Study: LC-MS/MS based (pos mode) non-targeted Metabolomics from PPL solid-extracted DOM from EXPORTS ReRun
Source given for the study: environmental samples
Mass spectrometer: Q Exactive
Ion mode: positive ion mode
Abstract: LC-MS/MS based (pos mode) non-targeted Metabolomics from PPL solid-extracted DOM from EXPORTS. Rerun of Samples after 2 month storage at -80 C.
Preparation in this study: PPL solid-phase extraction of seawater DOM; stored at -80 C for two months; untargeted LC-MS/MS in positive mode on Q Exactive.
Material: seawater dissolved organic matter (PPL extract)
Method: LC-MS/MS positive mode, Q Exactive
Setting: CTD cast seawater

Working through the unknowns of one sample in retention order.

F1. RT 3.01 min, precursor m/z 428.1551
over 50%: m/z 74.0970
10 to 50%: m/z 57.0705 [C4H9+]
up to 10%: m/z 185.0957 211.1114 227.0708 303.3369 329.1012 347.1094 375.1088 393.1153
-> Best ion formula, uncertain: C19H26NO10+. Another ion of the same compound would help confirm this.

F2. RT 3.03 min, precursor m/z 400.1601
over 50%: m/z 74.0970 [C4H12N+]
10 to 50%: m/z 57.0705 [C4H9+] 217.7510
up to 10%: m/z 182.1173 [C10H16NO2+] 273.1111 301.1090 319.1178 [C17H19O6+ (loss of CH7NO3)] 337.1285 347.1097 365.1222
-> Best ion formula, uncertain: C18H26NO9+.

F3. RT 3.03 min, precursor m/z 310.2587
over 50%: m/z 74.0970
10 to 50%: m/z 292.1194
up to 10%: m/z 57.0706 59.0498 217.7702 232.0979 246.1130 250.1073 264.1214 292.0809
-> Low-mass fragments fit 74.0970 C4H12N+, 59.0498 C3H7O+.

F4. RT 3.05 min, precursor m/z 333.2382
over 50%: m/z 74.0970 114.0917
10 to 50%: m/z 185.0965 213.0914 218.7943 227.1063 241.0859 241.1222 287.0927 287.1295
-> Best ion formula, uncertain: C16H33N2O5+. This scan alone may not settle the call.

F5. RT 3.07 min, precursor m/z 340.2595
over 50%: m/z 114.0916 [C6H12NO+] 209.1648 [C12H21N2O+] 322.2487 340.2591 [C18H34N3O3+ precursor]
10 to 50%: m/z 69.0705 [C5H9+] 74.0970 [C4H12N+] 96.0812 [C6H10N+] 113.1076 [C6H13N2+] 226.1915 [C12H24N3O+] 227.1752 [C12H23N2O2+]
-> Composition C18H34N3O3+; not identified further. Class: Lactams.

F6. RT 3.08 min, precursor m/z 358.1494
over 50%: m/z 74.0970
10 to 50%: m/z 217.9986
up to 10%: m/z 57.0705 [C4H9+] 231.1018 [C14H15O3+] 249.1120 [C14H17O4+] 259.0971 [C15H15O4+ (loss of CH9NO4)] 277.1068 295.1173 305.1007 323.1110
-> Best ion formula, uncertain: C16H24NO8+.

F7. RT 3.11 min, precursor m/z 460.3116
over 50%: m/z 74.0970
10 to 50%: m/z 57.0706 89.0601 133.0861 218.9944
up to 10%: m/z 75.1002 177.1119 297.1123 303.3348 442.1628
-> Low-mass fragments fit 133.0861 C6H13O3+, 89.0601 C4H9O2+, 74.0970 C4H12N+. Possible markers: 89.0601 (polyethylene glycol unit).

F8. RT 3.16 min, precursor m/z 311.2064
over 50%: m/z 89.0602 [C4H9O2+]
10 to 50%: m/z 59.0498 [C3H7O+] 74.0970 133.0862 [C6H13O3+] 138.0913 149.0963 [C10H13O+] 177.0905 205.0859 219.1029 266.1387
-> Best ion formula, uncertain: C14H31O7+.
Ranked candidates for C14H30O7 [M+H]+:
- 0.05 COCCOCCOCCOCCOCCOCCOC
- 0.03 CC(CO)OCC(C)OCCOCCOCCOCCO (in silico)
- 0.03 CC(O)COC(C)COCCOCCOCCOCCO (in silico)
- 0.89 none of these

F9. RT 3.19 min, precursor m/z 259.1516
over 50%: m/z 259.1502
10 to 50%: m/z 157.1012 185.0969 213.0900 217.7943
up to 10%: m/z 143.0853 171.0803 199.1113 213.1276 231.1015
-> Low-mass fragments fit 157.1012 C12H13+.

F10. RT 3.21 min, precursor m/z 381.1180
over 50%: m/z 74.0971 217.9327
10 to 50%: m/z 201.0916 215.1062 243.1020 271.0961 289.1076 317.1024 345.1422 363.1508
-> Best ion formula, uncertain: C18H21O9+. Another ion of the same compound would help confirm this.

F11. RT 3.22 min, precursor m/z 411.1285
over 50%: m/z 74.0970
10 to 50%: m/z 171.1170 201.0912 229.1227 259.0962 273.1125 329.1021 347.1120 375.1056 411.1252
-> Best ion formula, uncertain: C19H23O10+.

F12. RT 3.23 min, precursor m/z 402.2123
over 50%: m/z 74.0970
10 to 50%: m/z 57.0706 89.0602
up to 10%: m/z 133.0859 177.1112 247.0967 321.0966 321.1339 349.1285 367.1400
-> Ranked ion formulas (unconfirmed): C19H32NO8+ (45% of fragment height). If C19H32NO8+: assigned ions: 133.0859 C6H13O3+, 89.0602 C4H9O2+, 57.0706 C4H9+.

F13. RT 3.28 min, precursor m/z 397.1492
over 50%: m/z 74.0970
10 to 50%: m/z 123.0807 [C8H11O+] 159.0808 [C11H11O+] 201.0918 [C13H13O2+] 213.0908 [C14H13O2+] 227.1060 255.1011 315.1233 [C18H19O5+ (loss of CH6O4)] 333.0974 [C17H17O7+ (loss of C2H8O2)] 333.1341 [C18H21O6+ (loss of CH2O2 + H2O)]
-> Ion C19H25O9+, likely [M+H]+ of C19H24O9; structure open.

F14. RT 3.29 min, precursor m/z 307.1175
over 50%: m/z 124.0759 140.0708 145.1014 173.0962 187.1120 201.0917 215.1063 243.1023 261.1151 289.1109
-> Mass differences fit CH2O2 + H2O to 243.1023. Low-mass fragments fit 173.0962 C12H13O+, 145.1014 C11H13+, 140.0708 C7H10NO2+, 124.0759 C7H10NO+.

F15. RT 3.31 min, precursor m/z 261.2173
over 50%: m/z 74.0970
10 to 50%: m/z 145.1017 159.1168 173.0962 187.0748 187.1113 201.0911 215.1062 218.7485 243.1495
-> Low-mass fragments fit 74.0970 C4H12N+.

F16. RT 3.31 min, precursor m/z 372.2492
over 50%: m/z 210.1488 [C12H20NO2+]
10 to 50%: m/z 74.0970 [C4H12N+] 89.0602 100.1124 [C6H14N+] 111.0444 [C6H7O2+] 117.0549 [C5H9O3+] 128.0707 [C6H10NO2+] 182.1539 [C11H20NO+] 228.1593 [C12H22NO3+] 337.2117
-> Ion C18H34N3O5+, likely [M+H]+ of C18H33N3O5; structure open. Class: Fatty Acyls.

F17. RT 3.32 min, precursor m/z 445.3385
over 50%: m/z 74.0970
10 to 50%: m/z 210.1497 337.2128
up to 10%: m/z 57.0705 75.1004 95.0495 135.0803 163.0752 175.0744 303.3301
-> Low-mass fragments fit 95.0495 C6H7O+, 74.0970 C4H12N+, 57.0705 C4H9+. Ranked ion formulas (unconfirmed): C22H45N4O5+ (54% of fragment height).

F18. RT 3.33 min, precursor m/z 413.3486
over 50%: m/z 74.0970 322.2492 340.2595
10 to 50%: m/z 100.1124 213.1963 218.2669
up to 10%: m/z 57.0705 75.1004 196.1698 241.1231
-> Best ion formula, uncertain: C22H45N4O3+.

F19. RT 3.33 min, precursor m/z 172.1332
over 50%: m/z 67.0549 [C5H7+] 109.1014 [C8H13+ (loss of CH5NO2)]
10 to 50%: m/z 83.0860 [C6H11+ (loss of C3H7NO2)] 148.9770
up to 10%: m/z 55.0549 [C4H7+] 59.0498 [C3H7O+] 81.0705 [C6H9+ (loss of C3H9NO2)] 95.0860 [C7H11+ (loss of C2H7NO2)] 119.0858 [C9H11+ (loss of 2 H2O + NH3)] 155.1072 [C9H15O2+ (loss of NH3)]
-> Ion C9H18NO2+, likely [M+NH4]+ of C9H14O2; structure open.

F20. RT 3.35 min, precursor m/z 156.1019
over 50%: m/z 156.1019 [C8H14NO2+ precursor]
10 to 50%: m/z 58.0658 [C3H8N+ (loss of C5H6O2)] 128.1071 [C7H14NO+ (loss of CO)]
up to 10%: m/z 57.0706 68.0581 69.0341 [C4H5O+ (loss of C4H9NO)] 85.1016 [C6H13+ (loss of C2HNO2)] 86.0605 [C4H8NO+ (loss of C4H6O)] 110.0967 [C7H12N+ (loss of CH2O2)] 124.0470
-> Ion C8H14NO2+, likely [M+H]+ of C8H13NO2; structure open.
Ranked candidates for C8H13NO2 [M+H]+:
- 0.12 3,3,4,4-tetramethylpyrrolidine-2,5-dione, CC1(C)C(=O)NC(=O)C1(C)C
- 0.03 3-methyl-4-propan-2-ylpyrrolidine-2,5-dione, CC(C)C1C(=O)NC(=O)C1C
- 0.85 none of these

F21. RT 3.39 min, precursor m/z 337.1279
over 50%: m/z 173.0961 [C12H13O+] 245.1161 273.1122 [C16H17O4+ (loss of CH2O2 + H2O)] 291.1248 319.1205 337.1328 [C17H21O7+ precursor]
10 to 50%: m/z 74.0970 175.0751 [C11H11O2+] 217.0858 [C13H13O3+] 231.1008
-> Ion C17H21O7+, likely [M+H]+ of C17H20O7; structure open.

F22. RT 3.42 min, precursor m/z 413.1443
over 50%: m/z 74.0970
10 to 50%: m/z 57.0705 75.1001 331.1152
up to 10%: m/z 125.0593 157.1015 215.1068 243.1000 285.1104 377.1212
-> Composition C19H25O10+; not identified further. This scan alone may not settle the call. Some main peaks are unassigned, so the spectrum may be mixed.

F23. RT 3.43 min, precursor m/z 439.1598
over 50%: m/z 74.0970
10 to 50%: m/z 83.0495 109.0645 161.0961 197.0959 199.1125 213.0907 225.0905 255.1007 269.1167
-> Best ion formula, uncertain: C21H27O10+. This scan alone may not settle the call.

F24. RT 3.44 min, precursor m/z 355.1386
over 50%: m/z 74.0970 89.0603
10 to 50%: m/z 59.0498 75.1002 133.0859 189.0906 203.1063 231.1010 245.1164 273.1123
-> Ion C17H23O8+, likely [M+H]+ of C17H22O8; structure open.

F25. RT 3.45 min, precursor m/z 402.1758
over 50%: m/z 74.0970
10 to 50%: m/z 57.0706 [C4H9+] 59.0498 [C3H7O+] 89.0601 [C4H9O2+] 103.0757 [C5H11O2+] 133.0860 [C6H13O3+]
up to 10%: m/z 147.1013 [C7H15O3+] 303.1226 321.1324 349.1278
-> Best ion formula, uncertain: C18H28NO9+. This scan alone may not settle the call.

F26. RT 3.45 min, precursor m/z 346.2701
over 50%: m/z 74.0971 [C4H12N+] 256.1545
10 to 50%: m/z 96.0812 [C6H10N+] 114.0916 [C6H12NO+] 129.0909 [C7H13O2+] 206.1181 224.1283 228.1593 [C12H22NO3+] 273.1805
up to 10%: m/z 57.0705 [C4H9+]
-> Best ion formula, uncertain: C17H36N3O4+. This scan alone may not settle the call.

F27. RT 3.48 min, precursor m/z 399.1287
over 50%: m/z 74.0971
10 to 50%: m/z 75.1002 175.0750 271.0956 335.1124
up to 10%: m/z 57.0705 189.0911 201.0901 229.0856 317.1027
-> Best ion formula, uncertain: C18H23O10+. This scan alone may not settle the call. Some main peaks are unassigned, so the spectrum may be mixed.

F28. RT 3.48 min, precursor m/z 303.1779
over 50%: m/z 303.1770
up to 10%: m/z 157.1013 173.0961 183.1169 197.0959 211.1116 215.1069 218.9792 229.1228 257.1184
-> Composition C13H28NaO6+; not identified further. Another ion of the same compound would help confirm this.

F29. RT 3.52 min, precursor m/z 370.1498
over 50%: m/z 74.0971 [C4H12N+]
10 to 50%: m/z 218.1451
up to 10%: m/z 57.0706 [C4H9+] 89.0603 [C4H9O2+] 289.1073 [C16H17O5+ (loss of CH7NO3)] 307.1180 [C16H19O6+ (loss of CH5NO2)] 334.1324 335.1118 352.1434 353.1210
-> Best ion formula, uncertain: C17H24NO8+.

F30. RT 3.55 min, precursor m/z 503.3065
over 50%: m/z 74.0971 89.0603 [C4H9O2+]
10 to 50%: m/z 133.0864 [C6H13O3+] 217.1628 303.3355
up to 10%: m/z 57.0705 [C4H9+] 75.1003 87.0443 [C4H7O2+] 177.1118 [C8H17O4+] 217.1377
-> Tentatively undecaethylene glycol, OCCOCCOCCOCCOCCOCCOCCOCCOCCOCCOCCO (C22H46O12, [M+H]+). Another ion of the same compound would help confirm this.

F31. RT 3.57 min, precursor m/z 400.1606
over 50%: m/z 74.0971 [C4H12N+]
10 to 50%: m/z 57.0705 [C4H9+] 217.7783
up to 10%: m/z 159.0809 273.1116 301.1067 319.1158 337.1272 347.1095 365.1247
-> Best ion formula, uncertain: C18H26NO9+.

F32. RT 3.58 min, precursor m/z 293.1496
over 50%: m/z 276.1234 [C15H18NO4+ (loss of NH3)] 293.1504 [C15H21N2O4+ precursor]
10 to 50%: m/z 145.1013 [C11H13+] 159.0805 [C11H11O+] 173.0962 [C12H13O+] 187.1120 [C13H15O+] 201.0907 [C13H13O2+ (loss of C2H8N2O2)] 247.1435 248.1279 275.1385
-> Best ion formula, uncertain: C15H21N2O4+. This scan alone may not settle the call.

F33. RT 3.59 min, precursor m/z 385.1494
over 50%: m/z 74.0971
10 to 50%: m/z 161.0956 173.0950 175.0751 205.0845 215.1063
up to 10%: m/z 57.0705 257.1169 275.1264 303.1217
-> Composition C18H25O9+; not identified further. This scan alone may not settle the call. Some main peaks are unassigned, so the spectrum may be mixed.

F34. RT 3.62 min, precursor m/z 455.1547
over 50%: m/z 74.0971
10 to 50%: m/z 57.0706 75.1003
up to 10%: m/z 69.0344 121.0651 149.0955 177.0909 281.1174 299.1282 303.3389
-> Low-mass fragments fit 121.0651 C8H9O+, 74.0971 C4H12N+.
